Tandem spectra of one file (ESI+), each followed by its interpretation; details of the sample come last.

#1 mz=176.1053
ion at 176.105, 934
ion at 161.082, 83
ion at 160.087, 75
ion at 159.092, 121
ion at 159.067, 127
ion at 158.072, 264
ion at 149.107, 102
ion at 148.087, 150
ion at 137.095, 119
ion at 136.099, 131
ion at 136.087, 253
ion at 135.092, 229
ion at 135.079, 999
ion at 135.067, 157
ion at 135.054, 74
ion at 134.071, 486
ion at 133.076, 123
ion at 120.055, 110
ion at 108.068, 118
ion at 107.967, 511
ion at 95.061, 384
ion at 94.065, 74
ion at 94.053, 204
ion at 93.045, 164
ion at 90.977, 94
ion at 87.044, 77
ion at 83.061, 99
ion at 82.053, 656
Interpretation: Small ions: 161.082 C8H9N4+, 160.087 C9H10N3+, 148.087 C8H10N3+, 136.087 C7H10N3+, 135.092 C8H11N2+, 135.067 C6H7N4+, 134.071 C7H8N3+, 133.076 C8H9N2+, 120.055 C6H6N3+, 94.065 C6H8N+. Retention 7.6 min.

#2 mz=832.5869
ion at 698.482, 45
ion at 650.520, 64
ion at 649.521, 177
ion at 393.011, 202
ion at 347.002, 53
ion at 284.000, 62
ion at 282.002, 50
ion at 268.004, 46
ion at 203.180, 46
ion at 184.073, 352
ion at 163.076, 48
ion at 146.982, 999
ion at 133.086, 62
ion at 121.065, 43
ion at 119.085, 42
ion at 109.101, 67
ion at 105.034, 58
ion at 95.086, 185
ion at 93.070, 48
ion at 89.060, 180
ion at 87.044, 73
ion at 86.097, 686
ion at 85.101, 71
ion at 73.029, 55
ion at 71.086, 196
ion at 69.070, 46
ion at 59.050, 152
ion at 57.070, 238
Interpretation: C46H84NNaO8P+; most likely C46H84NO8P as [M+Na]+. No structure assigned. Likely class: Glycerophospholipids. (p = 0.80). Retention 5.3 min.
Peaks:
  649.521 = C43H69O4+
  203.180 = C15H23+
  163.076 = C10H11O2+
  146.982 = C2H5NaO4P+
  121.065 = C8H9O+
  119.085 = C9H11+
  109.101 = C8H13+
  105.034 = C7H5O+
  95.086 = C7H11+
  93.070 = C7H9+
  87.044 = C4H7O2+
  86.097 = C5H12N+
  85.101 = C6H13+
  73.029 = C3H5O2+
  71.086 = C5H11+
  69.070 = C5H9+
  59.050 = C3H7O+
  57.070 = C4H9+

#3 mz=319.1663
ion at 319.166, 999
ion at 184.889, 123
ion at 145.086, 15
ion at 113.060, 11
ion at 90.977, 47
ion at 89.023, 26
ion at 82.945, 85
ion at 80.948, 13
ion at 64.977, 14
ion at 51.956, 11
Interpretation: Small ions: 145.086 C7H13O3+, 89.023 C3H5O3+. Retention 7.6 min.

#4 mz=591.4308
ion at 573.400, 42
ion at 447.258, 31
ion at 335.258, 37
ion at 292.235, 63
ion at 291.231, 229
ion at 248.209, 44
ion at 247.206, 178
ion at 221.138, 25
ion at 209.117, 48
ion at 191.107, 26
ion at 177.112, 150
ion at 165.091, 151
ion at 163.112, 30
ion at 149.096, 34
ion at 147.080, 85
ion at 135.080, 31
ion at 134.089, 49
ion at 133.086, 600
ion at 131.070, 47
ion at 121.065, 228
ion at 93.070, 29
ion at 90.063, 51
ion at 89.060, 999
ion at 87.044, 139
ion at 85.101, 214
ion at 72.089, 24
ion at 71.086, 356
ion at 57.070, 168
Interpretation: Ion formula probably C31H60NO9+. The selected precursor is its M+1 isotope peak. (p = 0.72). Retention 4.5 min.

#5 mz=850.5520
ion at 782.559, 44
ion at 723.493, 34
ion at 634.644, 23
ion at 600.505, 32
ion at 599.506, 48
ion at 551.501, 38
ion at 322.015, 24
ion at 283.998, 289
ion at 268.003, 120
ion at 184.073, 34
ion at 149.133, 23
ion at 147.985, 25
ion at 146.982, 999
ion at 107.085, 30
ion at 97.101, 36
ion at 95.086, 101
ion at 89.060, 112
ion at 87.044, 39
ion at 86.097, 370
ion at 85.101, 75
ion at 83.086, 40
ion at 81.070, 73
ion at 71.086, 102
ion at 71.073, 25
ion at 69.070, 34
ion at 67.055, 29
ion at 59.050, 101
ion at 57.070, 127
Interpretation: Small ions: 95.086 C7H11+, 89.060 C4H9O2+, 86.097 C5H12N+, 85.101 C6H13+, 81.070 C6H9+, 71.086 C5H11+, 59.050 C3H7O+, 57.070 C4H9+. Retention 5.4 min.

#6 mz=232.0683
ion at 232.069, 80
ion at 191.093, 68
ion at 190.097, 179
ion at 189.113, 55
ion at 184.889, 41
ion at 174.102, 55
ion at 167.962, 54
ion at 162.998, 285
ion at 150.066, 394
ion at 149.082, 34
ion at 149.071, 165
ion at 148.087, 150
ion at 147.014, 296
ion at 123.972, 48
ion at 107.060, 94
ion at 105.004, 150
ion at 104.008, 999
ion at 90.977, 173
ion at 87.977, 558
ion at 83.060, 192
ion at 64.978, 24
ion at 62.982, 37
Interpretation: Small ions: 148.087 C8H10N3+, 107.060 C6H7N2+, 83.060 C4H7N2+. Retention 6.7 min.

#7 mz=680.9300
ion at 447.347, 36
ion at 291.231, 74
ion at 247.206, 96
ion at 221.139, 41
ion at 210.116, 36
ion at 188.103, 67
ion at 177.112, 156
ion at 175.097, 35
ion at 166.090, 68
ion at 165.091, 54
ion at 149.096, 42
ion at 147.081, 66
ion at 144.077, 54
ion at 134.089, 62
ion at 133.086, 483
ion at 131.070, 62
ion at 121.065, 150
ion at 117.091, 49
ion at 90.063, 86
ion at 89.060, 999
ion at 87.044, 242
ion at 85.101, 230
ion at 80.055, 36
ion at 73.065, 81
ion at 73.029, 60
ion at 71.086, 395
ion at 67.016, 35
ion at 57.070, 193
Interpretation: Small ions: 133.086 C6H13O3+, 131.070 C6H11O3+, 121.065 C8H9O+, 89.060 C4H9O2+, 87.044 C4H7O2+, 85.101 C6H13+, 73.065 C4H9O+, 73.029 C3H5O2+, 71.086 C5H11+, 57.070 C4H9+. Retention 4.3 min.

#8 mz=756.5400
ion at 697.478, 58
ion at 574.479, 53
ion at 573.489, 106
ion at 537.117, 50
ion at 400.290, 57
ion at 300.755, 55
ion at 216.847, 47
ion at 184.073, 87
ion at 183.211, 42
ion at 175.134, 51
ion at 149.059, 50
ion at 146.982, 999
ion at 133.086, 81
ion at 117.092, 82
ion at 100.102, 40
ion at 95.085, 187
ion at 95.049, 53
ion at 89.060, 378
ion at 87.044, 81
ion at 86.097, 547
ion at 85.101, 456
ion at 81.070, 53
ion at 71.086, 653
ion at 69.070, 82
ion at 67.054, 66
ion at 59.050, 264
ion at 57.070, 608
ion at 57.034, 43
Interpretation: Small ions: 117.092 C6H13O2+, 95.085 C7H11+, 95.049 C6H7O+, 89.060 C4H9O2+, 87.044 C4H7O2+, 86.097 C5H12N+, 85.101 C6H13+, 81.070 C6H9+, 71.086 C5H11+, 69.070 C5H9+, 67.054 C5H7+, 59.050 C3H7O+, 57.070 C4H9+. Retention 5.7 min.

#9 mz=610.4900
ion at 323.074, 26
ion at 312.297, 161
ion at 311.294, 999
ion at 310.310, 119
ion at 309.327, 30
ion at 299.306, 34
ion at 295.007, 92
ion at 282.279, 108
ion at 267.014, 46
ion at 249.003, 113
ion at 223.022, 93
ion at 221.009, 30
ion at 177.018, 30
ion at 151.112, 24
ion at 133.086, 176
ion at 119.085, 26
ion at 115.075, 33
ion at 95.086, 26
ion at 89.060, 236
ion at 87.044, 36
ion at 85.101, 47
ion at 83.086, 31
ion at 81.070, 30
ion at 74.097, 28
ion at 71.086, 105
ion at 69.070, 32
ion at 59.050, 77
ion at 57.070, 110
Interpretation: Tentatively CCCCCCCCCCCCCCCCCC(=O)OCCOCCOCCOCCOCCOCCOCCO or a related isomer (C32H64O9, [M+NH4]+). A better scan would help confirm this. (p = 0.62). Retention 5.6 min.
Peaks:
  311.294 = C20H39O2+
  310.310 = C20H40NO+
  282.279 = C18H36NO+
  85.101 = C6H13+
  71.086 = C5H11+
  59.050 = C3H7O+
  57.070 = C4H9+
Ranked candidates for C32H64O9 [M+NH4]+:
  CCCCCCCCCCCCCCCCCC(=O)OCCOCCOCCOCCOCCOCCOCCO, p=0.62
  none of these, p=0.38

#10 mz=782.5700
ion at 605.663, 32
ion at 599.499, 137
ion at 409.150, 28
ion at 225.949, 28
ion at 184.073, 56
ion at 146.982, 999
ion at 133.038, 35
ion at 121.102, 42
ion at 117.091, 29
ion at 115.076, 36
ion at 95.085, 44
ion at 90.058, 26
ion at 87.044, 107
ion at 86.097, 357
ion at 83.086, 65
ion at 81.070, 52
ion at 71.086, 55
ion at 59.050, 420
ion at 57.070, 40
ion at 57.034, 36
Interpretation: Likely the lipid PC 34:1 (C42H82NO8P, [M+Na]+). (p = 0.72). Retention 6.4 min.
Peaks:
  599.499 = C37H68NaO4+
  146.982 = C2H5NaO4P+
  121.102 = C9H13+
  95.085 = C7H11+
  87.044 = C4H7O2+
  86.097 = C5H12N+
  83.086 = C6H11+
  81.070 = C6H9+
  71.086 = C5H11+
  59.050 = C3H7O+

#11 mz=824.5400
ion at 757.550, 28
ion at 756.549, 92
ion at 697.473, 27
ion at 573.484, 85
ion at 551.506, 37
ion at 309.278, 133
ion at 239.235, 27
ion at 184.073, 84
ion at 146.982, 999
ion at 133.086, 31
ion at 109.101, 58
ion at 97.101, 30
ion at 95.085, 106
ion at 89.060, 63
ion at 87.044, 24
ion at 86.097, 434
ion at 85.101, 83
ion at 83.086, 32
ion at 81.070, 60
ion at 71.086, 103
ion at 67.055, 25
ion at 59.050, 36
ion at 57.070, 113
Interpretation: Small ions: 109.101 C8H13+, 95.085 C7H11+, 89.060 C4H9O2+, 86.097 C5H12N+, 85.101 C6H13+, 81.070 C6H9+, 71.086 C5H11+, 57.070 C4H9+. Retention 5.2 min.

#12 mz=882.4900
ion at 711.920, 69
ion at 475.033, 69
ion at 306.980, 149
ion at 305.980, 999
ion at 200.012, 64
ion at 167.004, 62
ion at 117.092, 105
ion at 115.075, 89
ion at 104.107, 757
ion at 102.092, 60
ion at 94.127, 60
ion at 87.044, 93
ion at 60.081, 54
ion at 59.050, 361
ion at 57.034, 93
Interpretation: Small ions: 104.107 C5H14NO+, 102.092 C5H12NO+, 87.044 C4H7O2+, 60.081 C3H10N+, 59.050 C3H7O+, 57.034 C3H5O+. Retention 6.4 min.

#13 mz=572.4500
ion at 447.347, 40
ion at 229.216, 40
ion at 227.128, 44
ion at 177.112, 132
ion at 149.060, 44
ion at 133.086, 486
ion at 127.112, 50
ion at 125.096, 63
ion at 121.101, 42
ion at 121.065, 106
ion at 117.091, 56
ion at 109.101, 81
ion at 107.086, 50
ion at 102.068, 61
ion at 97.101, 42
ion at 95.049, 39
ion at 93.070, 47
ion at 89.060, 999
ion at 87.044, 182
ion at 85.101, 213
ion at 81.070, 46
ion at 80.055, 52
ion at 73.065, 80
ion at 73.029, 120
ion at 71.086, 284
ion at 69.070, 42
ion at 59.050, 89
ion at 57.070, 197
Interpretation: Small ions: 133.086 C6H13O3+, 121.065 C8H9O+, 117.091 C6H13O2+, 109.101 C8H13+, 107.086 C8H11+, 89.060 C4H9O2+, 87.044 C4H7O2+, 85.101 C6H13+, 73.065 C4H9O+, 73.029 C3H5O2+, 71.086 C5H11+, 59.050 C3H7O+, 57.070 C4H9+. Ranked ion formulas (unconfirmed): C32H62NO7+ 0.35. Retention 4.2 min.

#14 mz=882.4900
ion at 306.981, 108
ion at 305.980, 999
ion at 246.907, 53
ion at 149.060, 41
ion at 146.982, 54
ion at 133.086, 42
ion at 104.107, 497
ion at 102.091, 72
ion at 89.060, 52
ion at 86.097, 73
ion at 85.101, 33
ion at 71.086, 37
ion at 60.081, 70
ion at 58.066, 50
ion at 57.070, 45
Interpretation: Small ions: 104.107 C5H14NO+, 102.091 C5H12NO+, 89.060 C4H9O2+, 86.097 C5H12N+, 60.081 C3H10N+, 58.066 C3H8N+. Retention 5.4 min.

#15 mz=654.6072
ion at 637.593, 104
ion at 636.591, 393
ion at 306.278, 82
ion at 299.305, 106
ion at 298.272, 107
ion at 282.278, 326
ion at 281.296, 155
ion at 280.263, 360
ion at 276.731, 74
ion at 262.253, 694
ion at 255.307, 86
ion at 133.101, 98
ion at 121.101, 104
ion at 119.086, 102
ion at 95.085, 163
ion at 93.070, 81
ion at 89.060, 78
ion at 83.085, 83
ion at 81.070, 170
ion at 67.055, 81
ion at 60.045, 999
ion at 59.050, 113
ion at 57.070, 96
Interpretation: C40H80NO5+; most likely C40H79NO5 as [M+H]+. No structure assigned. (p = 0.95). Retention 6.0 min.
Peaks:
  636.591 = C40H78NO4+
  306.278 = C20H36NO+
  282.278 = C18H36NO+
  280.263 = C18H34NO+
  262.253 = C18H32N+
  133.101 = C10H13+
  121.101 = C9H13+
  119.086 = C9H11+
  95.085 = C7H11+
  93.070 = C7H9+
  83.085 = C6H11+
  81.070 = C6H9+
  67.055 = C5H7+
  60.045 = C2H6NO+
  59.050 = C3H7O+
  57.070 = C4H9+

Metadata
Sample origin: Homo sapiens
Instrument: Q Exactive
Study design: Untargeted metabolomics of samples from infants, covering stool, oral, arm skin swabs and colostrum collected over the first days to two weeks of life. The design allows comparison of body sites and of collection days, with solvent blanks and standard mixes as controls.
Time: day 0
Material: oral cavity swab
Method: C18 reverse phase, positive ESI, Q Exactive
Extract: ethanol-water (9:1)
Accession: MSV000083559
